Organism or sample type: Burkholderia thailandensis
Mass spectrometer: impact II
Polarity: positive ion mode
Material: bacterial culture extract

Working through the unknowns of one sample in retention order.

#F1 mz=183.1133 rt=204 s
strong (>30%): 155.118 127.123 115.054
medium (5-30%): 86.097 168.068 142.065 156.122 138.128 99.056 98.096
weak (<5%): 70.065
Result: Ion C9H15N2O2+, likely [M+H]+ of C9H14N2O2; structure open. (p = 0.79).
Possible structures for C9H14N2O2 [M+H]+ (probability): Cyclo(dehydroala-Leu), C=C1NC(=O)C(CC(C)C)NC1=O: 0.25; Brevibactin B, CC=C1NC(=O)C(C(C)C)NC1=O: 0.04; not listed: 0.71
Annotated peaks: 155.118 C8H15N2O+ loss of CO; 127.123 C7H15N2+ loss of C2O2; 99.056 C4H7N2O+ loss of C5H8O; 98.096 C6H12N+ loss of C3H3NO2; 86.097 C5H12N+ loss of C4H3NO2; 70.065 C4H8N+

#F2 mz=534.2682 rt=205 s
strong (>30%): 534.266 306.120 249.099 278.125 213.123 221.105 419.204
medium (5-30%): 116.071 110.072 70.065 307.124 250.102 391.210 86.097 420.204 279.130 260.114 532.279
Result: Ion C24H36N7O7+, likely [M+H]+ of C24H35N7O7; structure open. Likely class: Polypeptides. (p = 0.81).
Possible structures for C24H35N7O7 [M+H]+ (probability): CC(C)CC(NC(=O)CNC(=O)C(Cc1cnc[nH]1)NC(=O)C1CCC(=O)N1)C(=O)N1CCCC1C(=O)O (in silico): 0.08; CCC(C)C(NC(=O)CNC(=O)C(Cc1cnc[nH]1)NC(=O)C1CCC(=O)N1)C(=O)N1CCCC1C(=O)O (in silico): 0.05; not listed: 0.87
Annotated peaks: 534.266 C24H36N7O7+ precursor; 419.204 C19H27N6O5+; 306.120 C13H16N5O4+; 221.105 C10H13N4O2+; 213.123 C10H17N2O3+; 116.071 C5H10NO2+; 110.072 C5H8N3+; 86.097 C5H12N+; 70.065 C4H8N+

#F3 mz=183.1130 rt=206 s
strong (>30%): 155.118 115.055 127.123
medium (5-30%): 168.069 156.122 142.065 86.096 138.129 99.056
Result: Ion C9H15N2O2+, likely [M+H]+ of C9H14N2O2; structure open. (p = 0.78).
Possible structures for C9H14N2O2 [M+H]+ (probability): Cyclo(dehydroala-Leu), C=C1NC(=O)C(CC(C)C)NC1=O: 0.25; Brevibactin B, CC=C1NC(=O)C(C(C)C)NC1=O: 0.04; not listed: 0.71
Annotated peaks: 155.118 C8H15N2O+ loss of CO; 127.123 C7H15N2+ loss of C2O2; 99.056 C4H7N2O+ loss of C5H8O; 86.096 C5H12N+ loss of C4H3NO2

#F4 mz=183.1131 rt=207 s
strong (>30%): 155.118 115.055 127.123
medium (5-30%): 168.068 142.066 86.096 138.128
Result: Ion C9H15N2O2+, likely [M+H]+ of C9H14N2O2; structure open. (p = 0.77).
Possible structures for C9H14N2O2 [M+H]+ (probability): Cyclo(dehydroala-Leu), C=C1NC(=O)C(CC(C)C)NC1=O: 0.25; Brevibactin B, CC=C1NC(=O)C(C(C)C)NC1=O: 0.04; not listed: 0.71
Annotated peaks: 155.118 C8H15N2O+ loss of CO; 127.123 C7H15N2+ loss of C2O2; 86.096 C5H12N+ loss of C4H3NO2

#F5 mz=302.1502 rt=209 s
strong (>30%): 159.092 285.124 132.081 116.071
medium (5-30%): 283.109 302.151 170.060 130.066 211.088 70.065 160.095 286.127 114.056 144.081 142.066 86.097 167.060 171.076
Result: Likely trp-pro, NC(Cc1c[nH]c2ccccc12)C(=O)N1CCCC1C(=O)O or a close isomer (C16H19N3O3, [M+H]+). (p = 0.85).
Possible structures for C16H19N3O3 [M+H]+ (probability): trp-pro, NC(Cc1c[nH]c2ccccc12)C(=O)N1CCCC1C(=O)O: 0.85; not listed: 0.15
Annotated peaks: 302.151 C16H20N3O3+ precursor; 285.124 C16H17N2O3+ loss of NH3; 211.088 C13H11N2O+ loss of C3H9NO2; 171.076 C7H11N2O3+; 170.060 C11H8NO+; 167.060 C11H7N2+; 159.092 C10H11N2+; 144.081 C10H10N+; 142.066 C10H8N+; 132.081 C9H10N+; 130.066 C9H8N+; 116.071 C5H10NO2+; 114.056 C5H8NO2+; 86.097 C5H12N+; 70.065 C4H8N+

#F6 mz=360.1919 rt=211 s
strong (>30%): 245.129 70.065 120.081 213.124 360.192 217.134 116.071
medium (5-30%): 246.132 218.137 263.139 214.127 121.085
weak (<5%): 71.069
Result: Likely Phe-Pro-Pro, NC(Cc1ccccc1)C(=O)N1CCCC1C(=O)N1CCCC1C(=O)O or a close isomer (C19H25N3O4, [M+H]+). (p = 0.75).
Possible structures for C19H25N3O4 [M+H]+ (probability): Phe-Pro-Pro, NC(Cc1ccccc1)C(=O)N1CCCC1C(=O)N1CCCC1C(=O)O: 0.75; not listed: 0.25
Annotated peaks: 360.192 C19H26N3O4+ precursor; 263.139 C14H19N2O3+ loss of C5H7NO; 245.129 C14H17N2O2+; 217.134 C13H17N2O+; 213.124 C10H17N2O3+; 120.081 C8H10N+; 116.071 C5H10NO2+; 70.065 C4H8N+

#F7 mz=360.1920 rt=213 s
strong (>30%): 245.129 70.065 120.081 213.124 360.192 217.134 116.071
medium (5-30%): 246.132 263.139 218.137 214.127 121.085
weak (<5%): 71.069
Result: Likely Phe-Pro-Pro, NC(Cc1ccccc1)C(=O)N1CCCC1C(=O)N1CCCC1C(=O)O or a close isomer (C19H25N3O4, [M+H]+). Likely class: Polypeptides. (p = 0.75).
Possible structures for C19H25N3O4 [M+H]+ (probability): Phe-Pro-Pro, NC(Cc1ccccc1)C(=O)N1CCCC1C(=O)N1CCCC1C(=O)O: 0.75; not listed: 0.25
Annotated peaks: 360.192 C19H26N3O4+ precursor; 263.139 C14H19N2O3+ loss of C5H7NO; 245.129 C14H17N2O2+; 217.134 C13H17N2O+; 213.124 C10H17N2O3+; 120.081 C8H10N+; 116.071 C5H10NO2+; 70.065 C4H8N+

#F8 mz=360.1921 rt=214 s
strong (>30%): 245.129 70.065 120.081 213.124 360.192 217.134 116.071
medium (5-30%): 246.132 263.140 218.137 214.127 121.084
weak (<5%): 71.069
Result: Likely Phe-Pro-Pro, NC(Cc1ccccc1)C(=O)N1CCCC1C(=O)N1CCCC1C(=O)O or a close isomer (C19H25N3O4, [M+H]+). Likely class: Polypeptides. (p = 0.75).
Possible structures for C19H25N3O4 [M+H]+ (probability): Phe-Pro-Pro, NC(Cc1ccccc1)C(=O)N1CCCC1C(=O)N1CCCC1C(=O)O: 0.75; not listed: 0.25
Annotated peaks: 360.192 C19H26N3O4+ precursor; 263.140 C14H19N2O3+ loss of C5H7NO; 245.129 C14H17N2O2+; 217.134 C13H17N2O+; 213.124 C10H17N2O3+; 120.081 C8H10N+; 116.071 C5H10NO2+; 70.065 C4H8N+

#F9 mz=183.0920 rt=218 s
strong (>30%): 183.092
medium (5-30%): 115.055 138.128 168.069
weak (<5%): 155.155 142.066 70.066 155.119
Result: Likely Harman, Cc1nccc2c1[nH]c1ccccc12 (C12H10N2, [M+H]+). (p = 0.86).
Possible structures for C12H10N2 [M+H]+ (probability): Harman, Cc1nccc2c1[nH]c1ccccc12: 0.86; not listed: 0.14
Annotated peaks: 183.092 C12H11N2+ precursor; 168.069 C11H8N2+•; 142.066 C10H8N+ loss of C2H3N; 115.055 C9H7+ loss of C3H4N2

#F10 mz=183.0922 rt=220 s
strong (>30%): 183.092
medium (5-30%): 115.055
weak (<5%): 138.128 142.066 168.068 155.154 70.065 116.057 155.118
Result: Likely Harman, Cc1nccc2c1[nH]c1ccccc12 (C12H10N2, [M+H]+). Likely class: Harmala alkaloids. (p = 0.86).
Possible structures for C12H10N2 [M+H]+ (probability): Harman, Cc1nccc2c1[nH]c1ccccc12: 0.86; not listed: 0.14
Annotated peaks: 183.092 C12H11N2+ precursor; 168.068 C11H8N2+•; 142.066 C10H8N+ loss of C2H3N; 115.055 C9H7+ loss of C3H4N2

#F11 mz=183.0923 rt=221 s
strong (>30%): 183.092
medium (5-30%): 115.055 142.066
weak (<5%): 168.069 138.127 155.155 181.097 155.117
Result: Likely Harman, Cc1nccc2c1[nH]c1ccccc12 (C12H10N2, [M+H]+). Likely class: Harmala alkaloids. (p = 0.85).
Possible structures for C12H10N2 [M+H]+ (probability): Harman, Cc1nccc2c1[nH]c1ccccc12: 0.85; not listed: 0.15
Annotated peaks: 183.092 C12H11N2+ precursor; 168.069 C11H8N2+•; 142.066 C10H8N+ loss of C2H3N; 115.055 C9H7+ loss of C3H4N2

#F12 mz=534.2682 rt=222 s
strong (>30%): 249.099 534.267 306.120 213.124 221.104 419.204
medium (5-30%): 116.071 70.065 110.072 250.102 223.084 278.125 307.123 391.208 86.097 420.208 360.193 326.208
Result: Ion C24H36N7O7+, likely [M+H]+ of C24H35N7O7; structure open. (p = 0.82).
Possible structures for C24H35N7O7 [M+H]+ (probability): CC(C)CC(NC(=O)CNC(=O)C(Cc1cnc[nH]1)NC(=O)C1CCC(=O)N1)C(=O)N1CCCC1C(=O)O (in silico): 0.08; CCC(C)C(NC(=O)CNC(=O)C(Cc1cnc[nH]1)NC(=O)C1CCC(=O)N1)C(=O)N1CCCC1C(=O)O (in silico): 0.05; not listed: 0.87
Annotated peaks: 534.267 C24H36N7O7+ precursor; 419.204 C19H27N6O5+; 391.208 C18H27N6O4+; 360.193 C19H26N3O4+; 306.120 C13H16N5O4+; 223.084 C9H11N4O3+; 213.124 C10H17N2O3+; 116.071 C5H10NO2+; 110.072 C5H8N3+; 86.097 C5H12N+; 70.065 C4H8N+

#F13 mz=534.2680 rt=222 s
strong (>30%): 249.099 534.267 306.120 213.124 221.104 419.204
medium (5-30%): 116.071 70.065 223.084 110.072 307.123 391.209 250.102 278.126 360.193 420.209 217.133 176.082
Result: Ion C24H36N7O7+, likely [M+H]+ of C24H35N7O7; structure open. (p = 0.82).
Possible structures for C24H35N7O7 [M+H]+ (probability): CC(C)CC(NC(=O)CNC(=O)C(Cc1cnc[nH]1)NC(=O)C1CCC(=O)N1)C(=O)N1CCCC1C(=O)O (in silico): 0.08; CCC(C)C(NC(=O)CNC(=O)C(Cc1cnc[nH]1)NC(=O)C1CCC(=O)N1)C(=O)N1CCCC1C(=O)O (in silico): 0.05; not listed: 0.87
Annotated peaks: 534.267 C24H36N7O7+ precursor; 419.204 C19H27N6O5+; 391.209 C18H27N6O4+; 360.193 C19H26N3O4+; 306.120 C13H16N5O4+; 223.084 C9H11N4O3+; 217.133 C13H17N2O+; 213.124 C10H17N2O3+; 176.082 C9H10N3O+; 116.071 C5H10NO2+; 110.072 C5H8N3+; 70.065 C4H8N+

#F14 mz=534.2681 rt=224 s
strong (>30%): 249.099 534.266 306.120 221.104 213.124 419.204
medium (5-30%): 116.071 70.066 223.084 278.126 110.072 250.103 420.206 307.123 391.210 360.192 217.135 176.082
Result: Ion C24H36N7O7+, likely [M+H]+ of C24H35N7O7; structure open. (p = 0.82).
Possible structures for C24H35N7O7 [M+H]+ (probability): CC(C)CC(NC(=O)CNC(=O)C(Cc1cnc[nH]1)NC(=O)C1CCC(=O)N1)C(=O)N1CCCC1C(=O)O (in silico): 0.08; CCC(C)C(NC(=O)CNC(=O)C(Cc1cnc[nH]1)NC(=O)C1CCC(=O)N1)C(=O)N1CCCC1C(=O)O (in silico): 0.05; not listed: 0.87
Annotated peaks: 534.266 C24H36N7O7+ precursor; 419.204 C19H27N6O5+; 360.192 C19H26N3O4+; 306.120 C13H16N5O4+; 223.084 C9H11N4O3+; 217.135 C13H17N2O+; 213.124 C10H17N2O3+; 176.082 C9H10N3O+; 116.071 C5H10NO2+; 110.072 C5H8N3+; 70.066 C4H8N+

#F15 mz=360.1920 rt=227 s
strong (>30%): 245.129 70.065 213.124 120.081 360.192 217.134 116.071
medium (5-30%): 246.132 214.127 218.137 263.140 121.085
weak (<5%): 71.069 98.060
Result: Likely Phe-Pro-Pro, NC(Cc1ccccc1)C(=O)N1CCCC1C(=O)N1CCCC1C(=O)O or a close isomer (C19H25N3O4, [M+H]+). Likely class: Polypeptides. (p = 0.75).
Possible structures for C19H25N3O4 [M+H]+ (probability): Phe-Pro-Pro, NC(Cc1ccccc1)C(=O)N1CCCC1C(=O)N1CCCC1C(=O)O: 0.75; not listed: 0.25
Annotated peaks: 360.192 C19H26N3O4+ precursor; 263.140 C14H19N2O3+ loss of C5H7NO; 245.129 C14H17N2O2+; 217.134 C13H17N2O+; 213.124 C10H17N2O3+; 120.081 C8H10N+; 116.071 C5H10NO2+; 98.060 C5H8NO+; 70.065 C4H8N+

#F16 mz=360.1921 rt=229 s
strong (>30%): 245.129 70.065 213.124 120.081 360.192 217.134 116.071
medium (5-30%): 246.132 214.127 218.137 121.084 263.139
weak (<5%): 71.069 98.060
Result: Likely Phe-Pro-Pro, NC(Cc1ccccc1)C(=O)N1CCCC1C(=O)N1CCCC1C(=O)O or a close isomer (C19H25N3O4, [M+H]+). (p = 0.75).
Possible structures for C19H25N3O4 [M+H]+ (probability): Phe-Pro-Pro, NC(Cc1ccccc1)C(=O)N1CCCC1C(=O)N1CCCC1C(=O)O: 0.75; not listed: 0.25
Annotated peaks: 360.192 C19H26N3O4+ precursor; 263.139 C14H19N2O3+ loss of C5H7NO; 245.129 C14H17N2O2+; 217.134 C13H17N2O+; 213.124 C10H17N2O3+; 120.081 C8H10N+; 116.071 C5H10NO2+; 98.060 C5H8NO+; 70.065 C4H8N+

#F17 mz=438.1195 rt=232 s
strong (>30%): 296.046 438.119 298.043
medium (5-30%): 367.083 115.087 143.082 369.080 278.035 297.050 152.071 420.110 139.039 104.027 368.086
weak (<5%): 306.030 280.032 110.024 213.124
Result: Tentatively Bactobolin D, CC(N)C(=O)NC(C)C(=O)NC1C2CC(O)CC(O)=C2C(=O)OC1(C)C(Cl)Cl or a related isomer (C17H25Cl2N3O6, [M+H]+). (p = 0.63).
Possible structures for C17H25Cl2N3O6 [M+H]+ (probability): Bactobolin D, CC(N)C(=O)NC(C)C(=O)NC1C2CC(O)CC(O)=C2C(=O)OC1(C)C(Cl)Cl: 0.63; not listed: 0.37
Annotated peaks: 438.119 C17H26Cl2N3O6+ precursor; 420.110 C17H24Cl2N3O5+ loss of H2O; 367.083 C14H21Cl2N2O5+ loss of C3H5NO; 306.030 C12H14Cl2NO4+; 296.046 C11H16Cl2NO4+; 280.032 C8H11ClN3O6+; 278.035 C11H14Cl2NO3+; 213.124 C10H17N2O3+; 152.071 C8H10NO2+; 143.082 C6H11N2O2+; 139.039 C7H7O3+; 115.087 C5H11N2O+; 110.024 C5H4NO2+; 104.027 C4H7ClN+

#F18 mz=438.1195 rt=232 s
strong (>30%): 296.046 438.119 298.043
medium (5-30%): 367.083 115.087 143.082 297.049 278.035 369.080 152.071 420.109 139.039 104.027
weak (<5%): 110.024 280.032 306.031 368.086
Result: Tentatively Bactobolin D, CC(N)C(=O)NC(C)C(=O)NC1C2CC(O)CC(O)=C2C(=O)OC1(C)C(Cl)Cl or a related isomer (C17H25Cl2N3O6, [M+H]+). (p = 0.63).
Possible structures for C17H25Cl2N3O6 [M+H]+ (probability): Bactobolin D, CC(N)C(=O)NC(C)C(=O)NC1C2CC(O)CC(O)=C2C(=O)OC1(C)C(Cl)Cl: 0.63; not listed: 0.37
Annotated peaks: 438.119 C17H26Cl2N3O6+ precursor; 420.109 C17H24Cl2N3O5+ loss of H2O; 367.083 C14H21Cl2N2O5+ loss of C3H5NO; 306.031 C12H14Cl2NO4+; 296.046 C11H16Cl2NO4+; 280.032 C8H11ClN3O6+; 278.035 C11H14Cl2NO3+; 152.071 C8H10NO2+; 143.082 C6H11N2O2+; 139.039 C7H7O3+; 115.087 C5H11N2O+; 110.024 C5H4NO2+; 104.027 C4H7ClN+

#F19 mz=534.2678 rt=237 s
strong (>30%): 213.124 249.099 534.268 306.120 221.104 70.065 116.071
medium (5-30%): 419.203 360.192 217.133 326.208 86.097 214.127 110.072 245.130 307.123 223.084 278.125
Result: Ion C24H36N7O7+, likely [M+H]+ of C24H35N7O7; structure open. (p = 0.81).
Possible structures for C24H35N7O7 [M+H]+ (probability): CC(C)CC(NC(=O)CNC(=O)C(Cc1cnc[nH]1)NC(=O)C1CCC(=O)N1)C(=O)N1CCCC1C(=O)O (in silico): 0.08; CCC(C)C(NC(=O)CNC(=O)C(Cc1cnc[nH]1)NC(=O)C1CCC(=O)N1)C(=O)N1CCCC1C(=O)O (in silico): 0.05; not listed: 0.87
Annotated peaks: 534.268 C24H36N7O7+ precursor; 419.203 C19H27N6O5+; 360.192 C19H26N3O4+; 306.120 C13H16N5O4+; 245.130 C14H17N2O2+; 223.084 C9H11N4O3+; 217.133 C13H17N2O+; 213.124 C10H17N2O3+; 116.071 C5H10NO2+; 110.072 C5H8N3+; 86.097 C5H12N+; 70.065 C4H8N+

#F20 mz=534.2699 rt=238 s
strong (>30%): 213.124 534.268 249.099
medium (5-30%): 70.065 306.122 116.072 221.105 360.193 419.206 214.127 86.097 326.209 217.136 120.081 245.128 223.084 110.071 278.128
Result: Ion C24H36N7O7+, likely [M+H]+ of C24H35N7O7; structure open. A better scan would help confirm this. (p = 0.75).
Annotated peaks: 534.268 C24H36N7O7+ precursor; 360.193 C19H26N3O4+; 245.128 C14H17N2O2+; 223.084 C9H11N4O3+; 221.105 C10H13N4O2+; 213.124 C10H17N2O3+; 120.081 C8H10N+; 116.072 C5H10NO2+; 110.071 C5H8N3+; 86.097 C5H12N+; 70.065 C4H8N+

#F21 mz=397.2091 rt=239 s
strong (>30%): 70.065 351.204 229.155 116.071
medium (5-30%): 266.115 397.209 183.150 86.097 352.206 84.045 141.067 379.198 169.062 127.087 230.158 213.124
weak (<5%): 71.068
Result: Ion C18H29N4O6+, likely [M+H]+ of C18H28N4O6; structure open. (p = 0.88).
Possible structures for C18H28N4O6 [M+H]+ (probability): CCC(C)C(NC(=O)C1CCCN1C(=O)CNC(=O)C1CCC(=O)N1)C(=O)O (in silico): 0.11; CC(C)CC(NC(=O)C1CCCN1C(=O)CNC(=O)C1CCC(=O)N1)C(=O)O (in silico): 0.03; not listed: 0.86
Annotated peaks: 397.209 C18H29N4O6+ precursor; 379.198 C18H27N4O5+ loss of H2O; 351.204 C17H27N4O4+ loss of CH2O2; 266.115 C12H16N3O4+; 229.155 C11H21N2O3+; 213.124 C10H17N2O3+; 183.150 C10H19N2O+; 169.062 C7H9N2O3+; 141.067 C6H9N2O2+; 127.087 C6H11N2O+; 116.071 C5H10NO2+; 86.097 C5H12N+; 84.045 C4H6NO+; 70.065 C4H8N+

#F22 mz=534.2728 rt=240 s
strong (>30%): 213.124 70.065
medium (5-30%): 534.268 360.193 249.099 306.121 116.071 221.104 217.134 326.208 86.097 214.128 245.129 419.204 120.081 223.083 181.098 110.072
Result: By mass alone: 120.081 C8H10N+, 116.071 C5H10NO2+, 86.097 C5H12N+, 70.065 C4H8N+. Commonly read as 70.065 (proline immonium), though other structures fit.

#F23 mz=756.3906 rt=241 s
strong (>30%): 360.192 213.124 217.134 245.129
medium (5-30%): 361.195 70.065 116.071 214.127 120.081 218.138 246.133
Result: Tentative composition C37H54N7O10+. (p = 0.89).
Annotated peaks: 245.129 C14H17N2O2+; 217.134 C13H17N2O+; 213.124 C10H17N2O3+; 120.081 C8H10N+; 116.071 C5H10NO2+; 70.065 C4H8N+

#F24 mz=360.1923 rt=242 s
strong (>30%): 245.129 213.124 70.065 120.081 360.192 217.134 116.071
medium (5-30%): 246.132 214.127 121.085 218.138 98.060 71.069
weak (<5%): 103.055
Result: Likely Phe-Pro-Pro, NC(Cc1ccccc1)C(=O)N1CCCC1C(=O)N1CCCC1C(=O)O or a close isomer (C19H25N3O4, [M+H]+). Likely class: Polypeptides. (p = 0.75).
Possible structures for C19H25N3O4 [M+H]+ (probability): Phe-Pro-Pro, NC(Cc1ccccc1)C(=O)N1CCCC1C(=O)N1CCCC1C(=O)O: 0.75; not listed: 0.25
Annotated peaks: 360.192 C19H26N3O4+ precursor; 245.129 C14H17N2O2+; 217.134 C13H17N2O+; 213.124 C10H17N2O3+; 120.081 C8H10N+; 116.071 C5H10NO2+; 103.055 C8H7+; 98.060 C5H8NO+; 70.065 C4H8N+

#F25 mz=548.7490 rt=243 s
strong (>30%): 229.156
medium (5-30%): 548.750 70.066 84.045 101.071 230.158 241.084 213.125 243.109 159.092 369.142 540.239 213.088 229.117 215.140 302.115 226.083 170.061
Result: By mass alone: 101.071 C4H9N2O+, 84.045 C4H6NO+, 70.066 C4H8N+. Commonly read as 84.045 (glutamate or glutamine fragment), 70.066 (proline immonium), though other structures fit.
